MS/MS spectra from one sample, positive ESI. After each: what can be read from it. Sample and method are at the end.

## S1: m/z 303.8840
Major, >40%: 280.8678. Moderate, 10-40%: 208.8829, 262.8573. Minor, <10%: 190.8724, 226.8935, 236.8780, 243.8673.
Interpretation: Reads as inorganic or metal-containing ion. Confidence 0.65. RT 717 s.

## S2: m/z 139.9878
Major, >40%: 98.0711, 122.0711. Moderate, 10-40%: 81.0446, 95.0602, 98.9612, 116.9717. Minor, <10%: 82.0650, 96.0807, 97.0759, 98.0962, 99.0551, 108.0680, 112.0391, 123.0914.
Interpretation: No annotation. RT 798 s.

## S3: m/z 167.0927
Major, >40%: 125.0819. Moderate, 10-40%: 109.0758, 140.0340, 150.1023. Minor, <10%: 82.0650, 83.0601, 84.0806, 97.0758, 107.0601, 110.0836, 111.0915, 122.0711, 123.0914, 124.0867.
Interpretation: Likely formula C7H10N4O ([M+H]+, ion C7H11N4O+). Confidence 0.86. RT 698 s.
Fragment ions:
  125.0819: C5H9N4+ (loss of C2H2O)
  124.0867: C6H10N3+ (loss of HNCO)
  122.0711: C6H8N3+ (loss of CH3NO)
  111.0915: C6H11N2+ (loss of CN2O)
  109.0758: C6H9N2+ (loss of CH2N2O)
  107.0601: C6H7N2+ (loss of CH4N2O)
  97.0758: C5H9N2+ (loss of C2H2N2O)
  84.0806: C5H10N+ (loss of C2HN3O)
  83.0601: C4H7N2+ (loss of C3H4N2O)
  82.0650: C5H8N+ (loss of C2H3N3O)
Chance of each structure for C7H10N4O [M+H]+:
  CC(=O)Nc1nc(C)nc(C)n1 (in silico), p=0.09
  CC(=O)Nc1nnc(C)c(C)n1 (in silico), p=0.05
  N-(4-amino-2-methylpyrimidin-5-yl)acetamide, CC(=O)Nc1cnc(C)nc1N, p=0.04
  none of these, p=0.82

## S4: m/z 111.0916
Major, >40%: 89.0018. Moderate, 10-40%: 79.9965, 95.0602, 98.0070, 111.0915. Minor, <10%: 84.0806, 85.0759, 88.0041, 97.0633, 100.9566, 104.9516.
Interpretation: Best ion formula, uncertain: C6H11N2+. Much of the strong signal is not assigned to this ion. RT 724 s.

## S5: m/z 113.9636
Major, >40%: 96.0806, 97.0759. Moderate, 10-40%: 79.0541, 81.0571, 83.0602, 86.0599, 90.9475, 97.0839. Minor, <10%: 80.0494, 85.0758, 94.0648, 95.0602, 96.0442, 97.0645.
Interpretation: No confident match or formula. RT 698 s.

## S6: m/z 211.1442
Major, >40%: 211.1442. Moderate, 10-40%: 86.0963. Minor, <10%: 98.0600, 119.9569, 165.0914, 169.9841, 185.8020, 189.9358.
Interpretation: Likely formula C11H18N2O2 ([M+H]+, ion C11H19N2O2+). Confidence 0.78. RT 737 s.
Fragment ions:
  211.1442: C11H19N2O2+ (precursor)
  165.0914: C10H13O2+ (loss of CH6N2)
  98.0600: C5H8NO+
  86.0963: C5H12N+

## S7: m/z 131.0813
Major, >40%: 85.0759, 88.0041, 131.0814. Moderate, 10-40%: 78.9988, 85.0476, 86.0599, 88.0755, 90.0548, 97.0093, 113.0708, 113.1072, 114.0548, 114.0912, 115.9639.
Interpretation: Likely formula C5H10N2O2 ([M+H]+, ion C5H11N2O2+). RT 701 s.

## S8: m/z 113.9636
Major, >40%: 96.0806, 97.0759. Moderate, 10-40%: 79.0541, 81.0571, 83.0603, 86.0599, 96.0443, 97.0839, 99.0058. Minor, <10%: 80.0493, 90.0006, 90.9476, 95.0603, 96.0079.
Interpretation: No annotation. RT 786 s.

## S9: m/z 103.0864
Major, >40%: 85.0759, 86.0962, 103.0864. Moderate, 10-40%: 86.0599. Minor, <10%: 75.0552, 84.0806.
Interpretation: Likely formula C4H10N2O ([M+H]+, ion C4H11N2O+). Confidence 0.93. RT 695 s.
Fragment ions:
  103.0864: C4H11N2O+ (precursor)
  86.0599: C4H8NO+ (loss of NH3)
  85.0759: C4H9N2+ (loss of H2O)
  75.0552: C2H7N2O+ (loss of C2H4)

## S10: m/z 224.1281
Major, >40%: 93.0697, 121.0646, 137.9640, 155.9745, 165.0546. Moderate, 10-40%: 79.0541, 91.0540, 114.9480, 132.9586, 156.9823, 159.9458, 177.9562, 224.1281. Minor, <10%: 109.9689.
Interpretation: Best ion formula, uncertain: C12H18NO3+. RT 778 s.

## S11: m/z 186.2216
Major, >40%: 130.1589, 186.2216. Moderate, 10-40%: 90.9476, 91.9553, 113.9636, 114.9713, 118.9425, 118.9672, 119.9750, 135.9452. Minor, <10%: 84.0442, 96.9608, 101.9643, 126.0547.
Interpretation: Ion formula C12H28N+; adduct and structure open. RT 714 s.

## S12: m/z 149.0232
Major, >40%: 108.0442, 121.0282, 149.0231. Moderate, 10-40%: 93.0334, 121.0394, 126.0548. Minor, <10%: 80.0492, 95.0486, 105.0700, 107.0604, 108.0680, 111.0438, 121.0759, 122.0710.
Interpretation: Ion formula C8H5O3+; adduct and structure open. May be an in-source fragment. RT 742 s.

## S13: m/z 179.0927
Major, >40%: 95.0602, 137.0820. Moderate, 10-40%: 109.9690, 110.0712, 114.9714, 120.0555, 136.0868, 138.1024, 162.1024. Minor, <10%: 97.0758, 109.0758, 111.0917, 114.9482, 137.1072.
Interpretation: Likely formula C8H10N4O ([M+H]+, ion C8H11N4O+). Confidence 0.81. RT 725 s.
Fragment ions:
  137.0820: C6H9N4+ (loss of C2H2O)
  136.0868: C7H10N3+ (loss of HNCO)
  120.0555: C6H6N3+ (loss of C2H5NO)
  111.0917: C6H11N2+ (loss of C2N2O)
  110.0712: C5H8N3+ (loss of C3H3NO)
  109.0758: C6H9N2+ (loss of C2H2N2O)
  97.0758: C5H9N2+ (loss of C3H2N2O)
  95.0602: C5H7N2+ (loss of C3H4N2O)

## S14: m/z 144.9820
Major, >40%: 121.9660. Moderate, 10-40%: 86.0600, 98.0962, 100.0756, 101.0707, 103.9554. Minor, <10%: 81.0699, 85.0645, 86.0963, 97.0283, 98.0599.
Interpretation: No confident match or formula. RT 781 s.

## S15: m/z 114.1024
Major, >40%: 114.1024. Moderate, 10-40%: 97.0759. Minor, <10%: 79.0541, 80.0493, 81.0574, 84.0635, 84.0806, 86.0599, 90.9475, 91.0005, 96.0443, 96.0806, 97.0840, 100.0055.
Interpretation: Likely formula C5H11N3 ([M+H]+, ion C5H12N3+). RT 704 s.

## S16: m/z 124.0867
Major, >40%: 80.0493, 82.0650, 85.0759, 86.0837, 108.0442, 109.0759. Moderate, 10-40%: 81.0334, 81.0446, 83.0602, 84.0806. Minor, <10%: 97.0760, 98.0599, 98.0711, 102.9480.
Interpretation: Ion formula C6H10N3+; adduct and structure open. Confidence 0.91. RT 722 s.
Fragment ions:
  98.0711: C4H8N3+ (loss of C2H2)
  97.0760: C5H9N2+ (loss of HCN)
  85.0759: C4H9N2+ (loss of C2HN)
  84.0806: C5H10N+ (loss of CN2)
  83.0602: C4H7N2+ (loss of C2H3N)
  82.0650: C5H8N+ (loss of CH2N2)
  81.0446: C4H5N2+ (loss of C2H5N)
  80.0493: C5H6N+ (loss of CH4N2)

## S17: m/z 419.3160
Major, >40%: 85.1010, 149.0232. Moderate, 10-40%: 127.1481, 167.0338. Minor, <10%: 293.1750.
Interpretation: Likely Diisononyl phthalate, CC(C)CCCCCCOC(=O)c1ccccc1C(=O)OCCCCCCC(C)C or a close isomer (C26H42O4, [M+H]+). Class: Benzene and substituted derivatives. Confidence 0.84. RT 720 s.
Fragment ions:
  293.1750: C17H25O4+
  167.0338: C8H7O4+
  149.0232: C8H5O3+
  127.1481: C9H19+
  85.1010: C6H13+
Chance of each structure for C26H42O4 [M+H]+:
  Diisononyl phthalate, CC(C)CCCCCCOC(=O)c1ccccc1C(=O)OCCCCCCC(C)C, p=0.36
  Bis(3,5,5-trimethylhexyl) phthalate, CC(CCOC(=O)c1ccccc1C(=O)OCCC(C)CC(C)(C)C)CC(C)(C)C, p=0.08
  none of these, p=0.56

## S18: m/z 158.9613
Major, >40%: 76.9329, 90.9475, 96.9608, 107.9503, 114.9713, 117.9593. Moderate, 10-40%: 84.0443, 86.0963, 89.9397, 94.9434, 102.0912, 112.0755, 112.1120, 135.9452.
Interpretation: Likely iron adduct ion: FeC3H5NO3+. Confidence 0.96. RT 743 s.

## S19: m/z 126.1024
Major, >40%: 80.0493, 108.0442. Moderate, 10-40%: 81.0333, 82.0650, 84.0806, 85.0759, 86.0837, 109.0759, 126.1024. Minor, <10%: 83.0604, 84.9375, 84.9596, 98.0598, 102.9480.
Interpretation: Likely formula C6H11N3 ([M+H]+, ion C6H12N3+). Confidence 0.86. RT 739 s.
Fragment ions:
  126.1024: C6H12N3+ (precursor)
  109.0759: C6H9N2+ (loss of NH3)
  85.0759: C4H9N2+ (loss of C2H3N)
  84.0806: C5H10N+ (loss of CH2N2)
  83.0604: C4H7N2+ (loss of C2H5N)
  82.0650: C5H8N+ (loss of CH4N2)
  80.0493: C5H6N+ (loss of CH6N2)
Chance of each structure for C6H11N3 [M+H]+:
  4-Methylhistamine, Cc1[nH]cnc1CCN, p=0.23
  1-Methylhistamine, Cn1cnc(CCN)c1, p=0.09
  none of these, p=0.68

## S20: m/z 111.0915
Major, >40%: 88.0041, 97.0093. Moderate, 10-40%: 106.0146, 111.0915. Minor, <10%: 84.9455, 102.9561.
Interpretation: Best ion formula, uncertain: C6H11N2+. A better scan would help confirm this. Much of the strong signal is not assigned to this ion. RT 766 s.

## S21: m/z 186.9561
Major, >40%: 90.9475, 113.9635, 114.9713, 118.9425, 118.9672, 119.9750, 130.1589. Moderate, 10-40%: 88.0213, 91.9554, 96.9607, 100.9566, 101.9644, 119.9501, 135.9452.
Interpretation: Reads as inorganic or metal-containing ion. Confidence 0.65. RT 727 s.

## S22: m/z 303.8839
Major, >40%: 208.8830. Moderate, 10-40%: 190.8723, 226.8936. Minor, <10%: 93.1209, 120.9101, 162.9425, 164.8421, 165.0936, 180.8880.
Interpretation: Reads as inorganic or metal-containing ion. Confidence 0.80. RT 760 s.

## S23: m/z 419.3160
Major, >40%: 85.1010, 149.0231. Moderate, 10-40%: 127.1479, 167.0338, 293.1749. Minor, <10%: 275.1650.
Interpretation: Likely Diisononyl phthalate, CC(C)CCCCCCOC(=O)c1ccccc1C(=O)OCCCCCCC(C)C or a close isomer (C26H42O4, [M+H]+). Confidence 0.84. RT 761 s.
Fragment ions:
  293.1749: C17H25O4+
  275.1650: C17H23O3+
  167.0338: C8H7O4+
  149.0231: C8H5O3+
  127.1479: C9H19+
  85.1010: C6H13+
Chance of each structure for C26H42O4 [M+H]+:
  Diisononyl phthalate, CC(C)CCCCCCOC(=O)c1ccccc1C(=O)OCCCCCCC(C)C, p=0.36
  Bis(3,5,5-trimethylhexyl) phthalate, CC(CCOC(=O)c1ccccc1C(=O)OCCC(C)CC(C)(C)C)CC(C)(C)C, p=0.08
  none of these, p=0.56

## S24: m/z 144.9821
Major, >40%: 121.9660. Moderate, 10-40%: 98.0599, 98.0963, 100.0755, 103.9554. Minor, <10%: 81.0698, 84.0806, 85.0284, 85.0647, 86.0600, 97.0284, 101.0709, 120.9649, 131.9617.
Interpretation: Unknown. RT 753 s.

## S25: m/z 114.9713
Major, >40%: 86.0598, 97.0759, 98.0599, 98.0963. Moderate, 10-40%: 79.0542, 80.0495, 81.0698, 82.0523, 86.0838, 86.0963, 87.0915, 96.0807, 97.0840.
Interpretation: Unassigned. RT 722 s.

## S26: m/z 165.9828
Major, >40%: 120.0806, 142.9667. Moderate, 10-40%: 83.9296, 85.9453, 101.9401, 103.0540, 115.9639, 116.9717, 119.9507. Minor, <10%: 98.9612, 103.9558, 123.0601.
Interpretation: Likely chromium adduct ion: CrC4H6N2O2+. Confidence 0.56. RT 758 s.

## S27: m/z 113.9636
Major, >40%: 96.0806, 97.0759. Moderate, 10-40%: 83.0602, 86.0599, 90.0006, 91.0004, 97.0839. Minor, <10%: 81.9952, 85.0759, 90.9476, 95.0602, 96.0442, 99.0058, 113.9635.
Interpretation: No annotation. RT 731 s.

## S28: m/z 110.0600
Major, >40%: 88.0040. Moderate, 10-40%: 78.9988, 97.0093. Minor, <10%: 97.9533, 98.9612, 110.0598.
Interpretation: Best ion formula, uncertain: C6H8NO+. Much of the strong signal is not assigned to this ion. RT 770 s.

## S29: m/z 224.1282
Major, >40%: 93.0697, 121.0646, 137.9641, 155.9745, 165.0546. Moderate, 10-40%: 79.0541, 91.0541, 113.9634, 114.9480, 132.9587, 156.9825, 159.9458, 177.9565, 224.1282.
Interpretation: Best ion formula, uncertain: C12H18NO3+. Confidence 0.82. RT 714 s.
Fragment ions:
  224.1282: C12H18NO3+ (precursor)
  165.0546: C9H9O3+ (loss of C3H9N)
  121.0646: C8H9O+
  93.0697: C7H9+
  91.0541: C7H7+
  79.0541: C6H7+

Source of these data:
Acquired on: Orbitrap Fusion
This injection: material: globomycin standard; method: positive mode, Orbitrap Fusion; run type: standard
Title: Globomycin standard mass spectrums positive and negative mode MS and MS/MS
